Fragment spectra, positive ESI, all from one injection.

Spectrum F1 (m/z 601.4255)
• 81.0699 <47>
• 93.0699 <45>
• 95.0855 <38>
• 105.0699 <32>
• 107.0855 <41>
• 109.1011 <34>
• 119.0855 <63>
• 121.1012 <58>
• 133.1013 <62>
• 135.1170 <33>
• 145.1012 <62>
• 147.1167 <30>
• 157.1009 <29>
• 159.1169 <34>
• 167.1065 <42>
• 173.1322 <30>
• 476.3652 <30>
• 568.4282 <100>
Composition C40H57O4+; not identified further. Confidence 1.00. Retention 4.5 min. Energy setting: 30.
Fragment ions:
- 81.0699: C6H9+
- 93.0699: C7H9+
- 95.0855: C7H11+
- 105.0699: C8H9+
- 107.0855: C8H11+
- 109.1011: C8H13+
- 119.0855: C9H11+
- 121.1012: C9H13+
- 133.1013: C10H13+
- 135.1170: C10H15+
- 145.1012: C11H13+
- 147.1167: C11H15+
- 157.1009: C12H13+
- 159.1169: C12H15+
- 167.1065: C10H15O2+
- 173.1322: C13H17+
- 476.3652: C33H48O2+•

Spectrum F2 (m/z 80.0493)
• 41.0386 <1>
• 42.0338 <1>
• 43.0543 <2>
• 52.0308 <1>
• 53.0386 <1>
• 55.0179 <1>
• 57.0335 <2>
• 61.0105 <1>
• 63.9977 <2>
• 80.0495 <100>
Ion formula probably C5H6N+. Retention 4.6 min. Energy setting: 30.

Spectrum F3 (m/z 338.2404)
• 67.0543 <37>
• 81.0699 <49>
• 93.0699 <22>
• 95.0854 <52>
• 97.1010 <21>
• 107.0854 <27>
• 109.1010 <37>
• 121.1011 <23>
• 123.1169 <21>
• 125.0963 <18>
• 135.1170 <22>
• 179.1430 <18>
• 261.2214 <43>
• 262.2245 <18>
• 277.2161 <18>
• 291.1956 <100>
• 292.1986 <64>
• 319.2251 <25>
Composition C20H33O4+; not identified further. What was isolated is the M+1 isotope of that ion. Confidence 0.97. Retention 4.6 min. Energy setting: 30.

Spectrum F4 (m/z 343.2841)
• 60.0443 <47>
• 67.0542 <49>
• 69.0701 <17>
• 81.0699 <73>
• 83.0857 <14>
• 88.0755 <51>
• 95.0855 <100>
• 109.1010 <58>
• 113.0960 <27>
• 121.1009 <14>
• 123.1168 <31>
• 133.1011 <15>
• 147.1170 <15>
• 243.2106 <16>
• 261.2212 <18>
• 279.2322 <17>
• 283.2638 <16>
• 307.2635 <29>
Ion C20H39O4+, likely [M+H]+ of C20H38O4; structure open. Confidence 0.75. Retention 4.6 min. Energy setting: 30.
Fragment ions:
- 67.0542: C5H7+
- 69.0701: C5H9+
- 81.0699: C6H9+
- 83.0857: C6H11+
- 95.0855: C7H11+
- 109.1010: C8H13+
- 113.0960: C7H13O+
- 121.1009: C9H13+
- 123.1168: C9H15+
- 133.1011: C10H13+
- 147.1170: C11H15+
- 243.2106: C18H27+
- 261.2212: C18H29O+ loss of C2H10O3
- 279.2322: C18H31O2+ loss of C2H8O2
- 283.2638: C18H35O2+ loss of C2H4O2
- 307.2635: C20H35O2+ loss of 2 H2O

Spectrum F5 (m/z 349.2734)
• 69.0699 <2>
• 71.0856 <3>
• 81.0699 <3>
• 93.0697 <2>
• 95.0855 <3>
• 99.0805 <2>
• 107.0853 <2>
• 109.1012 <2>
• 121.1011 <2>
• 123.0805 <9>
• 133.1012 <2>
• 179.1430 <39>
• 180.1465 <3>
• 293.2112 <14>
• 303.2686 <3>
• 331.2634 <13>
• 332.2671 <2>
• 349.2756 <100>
Ion C22H37O3+, likely [M+H]+ of C22H36O3; structure open. Confidence 0.78. Retention 4.6 min. Energy setting: 30.
Fragment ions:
- 69.0699: C5H9+
- 71.0856: C5H11+
- 81.0699: C6H9+
- 93.0697: C7H9+
- 95.0855: C7H11+
- 99.0805: C6H11O+
- 107.0853: C8H11+
- 109.1012: C8H13+
- 121.1011: C9H13+
- 123.0805: C8H11O+
- 133.1012: C10H13+
- 179.1430: C12H19O+
- 293.2112: C18H29O3+ loss of C4H8
- 303.2686: C21H35O+ loss of CH2O2
- 331.2634: C22H35O2+ loss of H2O
- 349.2756: C22H37O3+ (precursor)
Candidates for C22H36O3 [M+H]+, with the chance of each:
- 12,15-Epoxy-13,14-dimethyleicosa-10,12,14-trienoic acid, CCCCCc1oc(C=CCCCCCCCCC(=O)O)c(C)c1C 0.38
- something else 0.62

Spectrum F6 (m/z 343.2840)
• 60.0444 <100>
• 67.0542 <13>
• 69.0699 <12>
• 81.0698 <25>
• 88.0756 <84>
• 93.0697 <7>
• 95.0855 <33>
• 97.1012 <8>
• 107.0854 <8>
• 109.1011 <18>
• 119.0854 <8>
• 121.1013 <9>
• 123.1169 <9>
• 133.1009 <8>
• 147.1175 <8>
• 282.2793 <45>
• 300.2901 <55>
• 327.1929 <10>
Ion C20H39O4+, likely [M+H]+ of C20H38O4; structure open. Some main peaks are unassigned, so the spectrum may be mixed. Retention 4.6 min. Energy setting: 30.

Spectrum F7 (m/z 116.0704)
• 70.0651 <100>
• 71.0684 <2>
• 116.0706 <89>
Ion C5H10NO2+, likely [M+H]+ of C5H9NO2; structure open. Confidence 0.77. Retention 4.7 min. Energy setting: 30.
Fragment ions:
- 70.0651: C4H8N+ loss of CH2O2
- 116.0706: C5H10NO2+ (precursor)
Candidates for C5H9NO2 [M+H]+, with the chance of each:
- Proline, O=C(O)C1CCCN1 0.34
- 2-amino-3-methylbut-3-enoic acid, C=C(C)C(N)C(=O)O 0.03
- Allylglycine, C=CCC(N)C(=O)O 0.03
- something else 0.60

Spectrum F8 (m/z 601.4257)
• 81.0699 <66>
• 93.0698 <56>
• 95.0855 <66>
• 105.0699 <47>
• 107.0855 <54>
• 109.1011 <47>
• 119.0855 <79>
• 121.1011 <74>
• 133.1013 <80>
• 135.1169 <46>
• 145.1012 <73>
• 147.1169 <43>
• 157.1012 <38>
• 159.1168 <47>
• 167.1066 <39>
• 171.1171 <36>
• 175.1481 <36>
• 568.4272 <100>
Composition C40H57O4+; not identified further. Confidence 1.00. Retention 4.7 min. Energy setting: 30.
Fragment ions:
- 81.0699: C6H9+
- 93.0698: C7H9+
- 95.0855: C7H11+
- 105.0699: C8H9+
- 107.0855: C8H11+
- 109.1011: C8H13+
- 119.0855: C9H11+
- 121.1011: C9H13+
- 133.1013: C10H13+
- 135.1169: C10H15+
- 145.1012: C11H13+
- 147.1169: C11H15+
- 157.1012: C12H13+
- 159.1168: C12H15+
- 167.1066: C10H15O2+
- 171.1171: C13H15+
- 175.1481: C13H19+

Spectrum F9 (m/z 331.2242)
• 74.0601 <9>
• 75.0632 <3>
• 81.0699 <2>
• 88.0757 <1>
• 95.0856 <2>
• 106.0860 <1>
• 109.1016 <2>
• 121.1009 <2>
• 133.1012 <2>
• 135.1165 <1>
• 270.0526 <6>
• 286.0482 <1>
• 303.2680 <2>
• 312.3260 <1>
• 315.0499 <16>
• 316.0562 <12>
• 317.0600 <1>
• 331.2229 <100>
Ion formula probably C19H32NaO3+. Another ion of the same compound would help confirm this. Retention 4.7 min. Energy setting: 30.

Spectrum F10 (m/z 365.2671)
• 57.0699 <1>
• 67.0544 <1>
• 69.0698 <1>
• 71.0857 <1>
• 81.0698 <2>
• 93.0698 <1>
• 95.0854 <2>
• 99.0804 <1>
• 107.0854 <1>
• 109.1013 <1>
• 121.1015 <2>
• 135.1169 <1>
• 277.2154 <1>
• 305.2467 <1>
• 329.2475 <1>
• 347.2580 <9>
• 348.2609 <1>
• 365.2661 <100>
Ion formula probably C20H38NaO4+. Another ion of the same compound would help confirm this. Confidence 0.86. Retention 4.7 min. Energy setting: 30.
Fragment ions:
- 57.0699: C4H9+
- 67.0544: C5H7+
- 69.0698: C5H9+
- 71.0857: C5H11+
- 81.0698: C6H9+
- 93.0698: C7H9+
- 95.0854: C7H11+
- 99.0804: C6H11O+
- 107.0854: C8H11+
- 109.1013: C8H13+
- 121.1015: C9H13+
- 135.1169: C10H15+
- 277.2154: C18H29O2+ loss of C2H9NaO2
- 305.2467: C20H33O2+ loss of H5NaO2
- 365.2661: C20H38NaO4+ (precursor)

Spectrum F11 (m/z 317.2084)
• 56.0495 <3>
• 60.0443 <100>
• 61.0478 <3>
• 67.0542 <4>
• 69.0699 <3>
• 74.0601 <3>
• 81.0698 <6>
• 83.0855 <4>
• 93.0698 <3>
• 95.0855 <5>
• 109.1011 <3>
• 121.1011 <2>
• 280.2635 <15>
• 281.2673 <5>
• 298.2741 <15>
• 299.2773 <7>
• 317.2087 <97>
Composition C18H30NaO3+; not identified further. Another ion of the same compound would help confirm this. Retention 4.7 min. Energy setting: 30.

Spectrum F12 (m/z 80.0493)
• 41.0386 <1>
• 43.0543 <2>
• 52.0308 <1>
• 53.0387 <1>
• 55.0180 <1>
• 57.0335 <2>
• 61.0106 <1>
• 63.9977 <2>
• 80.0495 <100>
Ion formula probably C5H6N+. Retention 4.7 min. Energy setting: 30.

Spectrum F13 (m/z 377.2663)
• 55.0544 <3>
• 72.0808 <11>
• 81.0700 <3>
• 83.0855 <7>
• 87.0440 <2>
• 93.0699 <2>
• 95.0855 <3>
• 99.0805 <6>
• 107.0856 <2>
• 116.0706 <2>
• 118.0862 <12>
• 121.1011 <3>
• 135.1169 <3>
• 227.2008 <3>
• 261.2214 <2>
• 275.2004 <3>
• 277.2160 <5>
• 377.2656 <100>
Ion formula probably C21H38NaO4+. Another ion of the same compound would help confirm this. Confidence 0.89. Retention 4.7 min. Energy setting: 30.
Fragment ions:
- 55.0544: C4H7+
- 81.0700: C6H9+
- 83.0855: C6H11+
- 87.0440: C4H7O2+
- 93.0699: C7H9+
- 95.0855: C7H11+
- 99.0805: C6H11O+
- 107.0856: C8H11+
- 121.1011: C9H13+
- 135.1169: C10H15+
- 227.2008: C14H27O2+
- 261.2214: C18H29O+
- 275.2004: C18H27O2+
- 277.2160: C18H29O2+
- 377.2656: C21H38NaO4+ (precursor)

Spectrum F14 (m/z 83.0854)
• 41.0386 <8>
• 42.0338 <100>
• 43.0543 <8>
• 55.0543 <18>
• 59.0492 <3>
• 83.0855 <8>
Composition C6H11+; not identified further. May be an in-source fragment. Some main peaks are unassigned, so the spectrum may be mixed. Retention 4.7 min. Energy setting: 30.

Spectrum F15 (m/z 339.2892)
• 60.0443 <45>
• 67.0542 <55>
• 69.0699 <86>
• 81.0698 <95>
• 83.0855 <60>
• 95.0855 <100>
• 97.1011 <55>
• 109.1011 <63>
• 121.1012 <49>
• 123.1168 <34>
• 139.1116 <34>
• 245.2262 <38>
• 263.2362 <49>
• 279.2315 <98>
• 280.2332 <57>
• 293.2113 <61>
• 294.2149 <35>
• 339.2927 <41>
A weak lead: FA 18:2 ester of propylene glycol, C21H38O3, [M+H]+. Confidence 0.53. Retention 4.7 min. Energy setting: 30.
Fragment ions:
- 67.0542: C5H7+
- 69.0699: C5H9+
- 81.0698: C6H9+
- 83.0855: C6H11+
- 95.0855: C7H11+
- 97.1011: C7H13+
- 109.1011: C8H13+
- 121.1012: C9H13+
- 123.1168: C9H15+
- 139.1116: C9H15O+
- 245.2262: C18H29+ loss of C3H10O3
- 263.2362: C18H31O+ loss of C3H8O2
- 279.2315: C18H31O2+ loss of C3H8O
- 339.2927: C21H39O3+ (precursor)

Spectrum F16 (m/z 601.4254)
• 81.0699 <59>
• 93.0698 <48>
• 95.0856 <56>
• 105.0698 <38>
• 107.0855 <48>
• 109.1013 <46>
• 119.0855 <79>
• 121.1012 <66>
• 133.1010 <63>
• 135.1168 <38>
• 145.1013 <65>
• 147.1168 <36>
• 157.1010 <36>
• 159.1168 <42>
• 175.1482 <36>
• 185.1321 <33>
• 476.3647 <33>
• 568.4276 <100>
Composition C40H57O4+; not identified further. Confidence 1.00. Retention 4.8 min. Energy setting: 30.
Fragment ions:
- 81.0699: C6H9+
- 93.0698: C7H9+
- 95.0856: C7H11+
- 105.0698: C8H9+
- 107.0855: C8H11+
- 109.1013: C8H13+
- 119.0855: C9H11+
- 121.1012: C9H13+
- 133.1010: C10H13+
- 135.1168: C10H15+
- 145.1013: C11H13+
- 147.1168: C11H15+
- 157.1010: C12H13+
- 159.1168: C12H15+
- 175.1482: C13H19+
- 185.1321: C14H17+
- 476.3647: C33H48O2+•

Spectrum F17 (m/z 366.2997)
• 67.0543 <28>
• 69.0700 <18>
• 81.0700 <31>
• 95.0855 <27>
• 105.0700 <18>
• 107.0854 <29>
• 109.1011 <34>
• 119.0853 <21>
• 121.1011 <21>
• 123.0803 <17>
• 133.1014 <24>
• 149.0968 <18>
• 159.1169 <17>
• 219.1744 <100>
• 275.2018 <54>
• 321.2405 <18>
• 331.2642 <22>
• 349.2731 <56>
Ion C22H40NO3+, likely [M+NH4]+ of C22H36O3; structure open. Confidence 0.83. Retention 4.8 min. Energy setting: 30.
Fragment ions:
- 67.0543: C5H7+
- 69.0700: C5H9+
- 81.0700: C6H9+
- 95.0855: C7H11+
- 105.0700: C8H9+
- 107.0854: C8H11+
- 109.1011: C8H13+
- 119.0853: C9H11+
- 121.1011: C9H13+
- 123.0803: C8H11O+
- 133.1014: C10H13+
- 149.0968: C10H13O+
- 159.1169: C12H15+
- 219.1744: C15H23O+
- 349.2731: C22H37O3+ loss of NH3

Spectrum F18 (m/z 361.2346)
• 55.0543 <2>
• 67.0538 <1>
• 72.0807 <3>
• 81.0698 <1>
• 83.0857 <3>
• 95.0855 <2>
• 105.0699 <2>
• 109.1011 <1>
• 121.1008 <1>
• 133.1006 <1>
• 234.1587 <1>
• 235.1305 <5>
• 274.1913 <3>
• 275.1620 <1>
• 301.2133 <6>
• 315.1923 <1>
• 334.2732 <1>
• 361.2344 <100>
Neutral losses: C2H6O to 315.1923, C2H4O2 to 301.2133. Low-mass fragments fit 133.1006 C10H13+, 121.1008 C9H13+, 109.1011 C8H13+, 105.0699 C8H9+, 95.0855 C7H11+, 83.0857 C6H11+, 81.0698 C6H9+, 72.0807 C4H10N+, 67.0538 C5H7+, 55.0543 C4H7+. Retention 4.8 min. Energy setting: 30.

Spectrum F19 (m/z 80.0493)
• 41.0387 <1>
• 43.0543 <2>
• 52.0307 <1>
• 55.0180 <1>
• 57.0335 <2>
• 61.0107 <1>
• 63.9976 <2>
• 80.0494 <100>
Ion formula probably C5H6N+. Retention 4.8 min. Energy setting: 30.

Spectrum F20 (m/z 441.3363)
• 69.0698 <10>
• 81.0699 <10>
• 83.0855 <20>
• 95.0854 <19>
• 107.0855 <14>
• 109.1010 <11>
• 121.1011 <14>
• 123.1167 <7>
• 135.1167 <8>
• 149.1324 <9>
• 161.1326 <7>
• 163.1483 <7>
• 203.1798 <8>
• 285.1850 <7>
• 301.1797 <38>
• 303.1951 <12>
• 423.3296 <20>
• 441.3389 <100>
Low-mass fragments fit 163.1483 C12H19+, 161.1326 C12H17+, 149.1324 C11H17+, 135.1167 C10H15+, 123.1167 C9H15+, 121.1011 C9H13+, 109.1010 C8H13+, 107.0855 C8H11+, 95.0854 C7H11+, 83.0855 C6H11+, 81.0699 C6H9+, 69.0698 C5H9+. Retention 4.8 min. Energy setting: 30.

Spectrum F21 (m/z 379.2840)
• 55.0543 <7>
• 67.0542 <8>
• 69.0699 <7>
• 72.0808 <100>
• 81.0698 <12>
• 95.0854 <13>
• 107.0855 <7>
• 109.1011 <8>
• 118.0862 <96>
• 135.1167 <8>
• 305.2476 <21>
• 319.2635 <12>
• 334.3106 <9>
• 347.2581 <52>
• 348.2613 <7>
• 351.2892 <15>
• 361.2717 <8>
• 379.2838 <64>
Composition C23H39O4+; not identified further. A better scan would help confirm this. Some main peaks are unassigned, so the spectrum may be mixed. Retention 4.8 min. Energy setting: 30.

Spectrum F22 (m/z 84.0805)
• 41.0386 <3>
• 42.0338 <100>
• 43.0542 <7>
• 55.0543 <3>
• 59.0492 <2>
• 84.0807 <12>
Ion C5H10N+, likely [M+H]+ of C5H9N; structure open. Confidence 0.89. Retention 4.8 min. Energy setting: 30.
Fragment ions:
- 42.0338: C2H4N+ loss of C3H6
- 43.0542: C3H7+ loss of C2H3N
- 84.0807: C5H10N+ (precursor)
Candidates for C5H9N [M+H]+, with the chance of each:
- Isovaleronitrile, CC(C)CC#N 0.32
- something else 0.68

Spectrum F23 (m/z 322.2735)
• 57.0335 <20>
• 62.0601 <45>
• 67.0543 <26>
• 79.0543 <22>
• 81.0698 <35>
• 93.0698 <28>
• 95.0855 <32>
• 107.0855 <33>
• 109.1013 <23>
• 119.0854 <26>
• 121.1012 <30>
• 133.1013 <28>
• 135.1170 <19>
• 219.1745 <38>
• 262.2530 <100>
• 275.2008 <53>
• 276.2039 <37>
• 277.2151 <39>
A weak lead: NAE 18:3, C20H35NO2, [M+H]+. Confidence 0.50. The spectrum may be mixed. Retention 4.8 min. Energy setting: 30.
Fragment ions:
- 57.0335: C3H5O+
- 62.0601: C2H8NO+
- 67.0543: C5H7+
- 79.0543: C6H7+
- 81.0698: C6H9+
- 93.0698: C7H9+
- 95.0855: C7H11+
- 107.0855: C8H11+
- 109.1013: C8H13+
- 119.0854: C9H11+
- 121.1012: C9H13+
- 133.1013: C10H13+
- 135.1170: C10H15+
- 219.1745: C15H23O+
- 262.2530: C18H32N+ loss of C2H4O2
- 277.2151: C18H29O2+ loss of C2H7N

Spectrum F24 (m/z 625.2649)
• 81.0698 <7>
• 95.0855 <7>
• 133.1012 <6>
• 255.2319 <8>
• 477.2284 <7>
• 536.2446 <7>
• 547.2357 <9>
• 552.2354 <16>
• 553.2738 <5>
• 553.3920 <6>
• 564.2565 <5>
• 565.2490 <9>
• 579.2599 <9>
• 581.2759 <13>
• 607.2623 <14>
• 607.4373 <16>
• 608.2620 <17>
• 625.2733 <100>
Neutral losses: CO2 to 581.2759, CH2O2 to 579.2599. Low-mass fragments fit 133.1012 C10H13+, 95.0855 C7H11+, 81.0698 C6H9+. The spectrum may be mixed. Retention 4.9 min. Energy setting: 30.

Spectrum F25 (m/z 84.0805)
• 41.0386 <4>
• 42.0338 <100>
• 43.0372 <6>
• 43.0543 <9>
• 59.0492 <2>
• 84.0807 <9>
Ion C5H10N+, likely [M+H]+ of C5H9N; structure open. Likely class: Organonitrogen compounds. Confidence 0.89. Retention 4.9 min. Energy setting: 30.
Fragment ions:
- 41.0386: C3H5+ loss of C2H5N
- 42.0338: C2H4N+ loss of C3H6
- 43.0543: C3H7+ loss of C2H3N
- 84.0807: C5H10N+ (precursor)
Candidates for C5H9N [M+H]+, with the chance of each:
- Isovaleronitrile, CC(C)CC#N 0.32
- something else 0.68

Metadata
Organism or sample type: Medicago sativa (alfalfa silage)
Instrument: Thermo Orbitrap Exploris 120
Material: alfalfa silage
Treatment: Lactiplantibacillus plantarum BX62 inoculation
Method: positive mode
This injection: factor: BX62 inoculation; chromatography: Reversed phase; Phenomenex Kinetex HILIC (50 x 2.1 mm, 2.6 μm)
Project: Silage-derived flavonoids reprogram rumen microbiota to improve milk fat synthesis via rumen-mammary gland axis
